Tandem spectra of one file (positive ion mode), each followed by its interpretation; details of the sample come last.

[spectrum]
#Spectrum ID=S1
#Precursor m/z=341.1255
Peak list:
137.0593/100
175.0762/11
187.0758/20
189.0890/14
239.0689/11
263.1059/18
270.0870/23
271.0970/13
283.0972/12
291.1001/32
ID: Likely metal adduct ion. Estimated probability 0.53. Retention 8.5 min.

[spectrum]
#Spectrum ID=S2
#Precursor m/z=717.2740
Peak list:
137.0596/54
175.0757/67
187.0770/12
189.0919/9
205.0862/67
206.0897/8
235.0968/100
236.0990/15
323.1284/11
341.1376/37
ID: Tentative composition C36H45O15+. Estimated probability 0.82. Retention 8.5 min.

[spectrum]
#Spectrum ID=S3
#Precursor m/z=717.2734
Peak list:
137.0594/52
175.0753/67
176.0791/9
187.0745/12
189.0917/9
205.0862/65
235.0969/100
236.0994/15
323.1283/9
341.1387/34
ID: Tentative composition C36H45O15+. Estimated probability 0.82. Retention 8.6 min.

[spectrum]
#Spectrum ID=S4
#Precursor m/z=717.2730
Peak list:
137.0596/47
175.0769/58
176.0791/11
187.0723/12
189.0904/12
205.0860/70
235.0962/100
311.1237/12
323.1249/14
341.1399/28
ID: Tentative composition C36H45O15+. Estimated probability 0.82. Retention 9.1 min.

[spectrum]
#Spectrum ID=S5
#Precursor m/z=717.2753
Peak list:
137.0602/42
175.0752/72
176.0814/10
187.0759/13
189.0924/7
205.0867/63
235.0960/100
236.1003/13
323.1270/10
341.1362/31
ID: Tentative composition C36H45O15+. Estimated probability 0.82. Retention 9.1 min.

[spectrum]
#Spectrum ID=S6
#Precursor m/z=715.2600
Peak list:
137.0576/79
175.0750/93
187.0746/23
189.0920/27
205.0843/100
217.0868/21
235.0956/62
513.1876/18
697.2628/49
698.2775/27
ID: Tentative composition C36H43O15+. Estimated probability 0.67. Retention 11.2 min.

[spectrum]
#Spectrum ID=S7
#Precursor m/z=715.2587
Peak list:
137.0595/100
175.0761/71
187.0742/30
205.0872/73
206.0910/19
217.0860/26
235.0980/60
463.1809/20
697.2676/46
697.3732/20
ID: Tentative composition C36H43O15+. Estimated probability 0.58. Retention 11.2 min.

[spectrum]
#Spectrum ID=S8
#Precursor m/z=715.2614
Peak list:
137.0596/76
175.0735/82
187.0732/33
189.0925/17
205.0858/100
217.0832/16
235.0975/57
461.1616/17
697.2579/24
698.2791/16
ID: Tentative composition C36H43O15+. Estimated probability 0.59. Retention 11.2 min.

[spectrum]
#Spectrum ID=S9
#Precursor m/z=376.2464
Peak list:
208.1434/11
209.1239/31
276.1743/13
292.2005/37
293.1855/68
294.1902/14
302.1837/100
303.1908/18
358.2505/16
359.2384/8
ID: Tentative composition C22H34NO4+. This scan alone may not settle the call. Retention 12.8 min.

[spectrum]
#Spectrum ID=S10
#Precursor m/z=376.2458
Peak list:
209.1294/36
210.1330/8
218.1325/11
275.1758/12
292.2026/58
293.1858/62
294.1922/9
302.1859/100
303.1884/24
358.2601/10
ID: Tentative composition C22H34NO4+. This scan alone may not settle the call. Estimated probability 0.77. Retention 12.8 min.

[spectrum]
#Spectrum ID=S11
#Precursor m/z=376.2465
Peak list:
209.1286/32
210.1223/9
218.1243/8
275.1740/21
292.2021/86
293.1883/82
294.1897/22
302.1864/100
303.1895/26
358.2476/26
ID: Tentative composition C22H34NO4+. This scan alone may not settle the call. Estimated probability 0.80. Retention 12.8 min.

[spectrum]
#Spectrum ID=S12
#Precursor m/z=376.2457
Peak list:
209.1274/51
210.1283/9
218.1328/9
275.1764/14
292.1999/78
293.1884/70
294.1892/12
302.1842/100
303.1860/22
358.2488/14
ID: Tentative composition C22H34NO4+. This scan alone may not settle the call. Estimated probability 0.77. Retention 12.9 min.

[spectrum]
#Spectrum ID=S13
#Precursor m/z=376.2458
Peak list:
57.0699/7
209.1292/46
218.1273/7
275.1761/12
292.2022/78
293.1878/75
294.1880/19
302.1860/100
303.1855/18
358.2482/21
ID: Tentative composition C22H34NO4+. This scan alone may not settle the call. Estimated probability 0.75. Retention 12.9 min.

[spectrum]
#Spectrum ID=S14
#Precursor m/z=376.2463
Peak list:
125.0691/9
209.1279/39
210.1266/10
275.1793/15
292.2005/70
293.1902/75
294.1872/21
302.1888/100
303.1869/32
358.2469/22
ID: Tentative composition C22H34NO4+. This scan alone may not settle the call. Retention 12.9 min.

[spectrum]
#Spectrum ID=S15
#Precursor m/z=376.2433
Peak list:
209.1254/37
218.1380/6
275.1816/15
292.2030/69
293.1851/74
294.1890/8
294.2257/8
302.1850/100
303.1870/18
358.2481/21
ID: Tentative composition C22H34NO4+. This scan alone may not settle the call. Estimated probability 0.62. Retention 12.9 min.

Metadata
Species: Eremophila densifolia
MS platform: micrOTOF-Q II
This injection: setting: eremean; phylogenetic clade: h3; material: leaf extract
Study: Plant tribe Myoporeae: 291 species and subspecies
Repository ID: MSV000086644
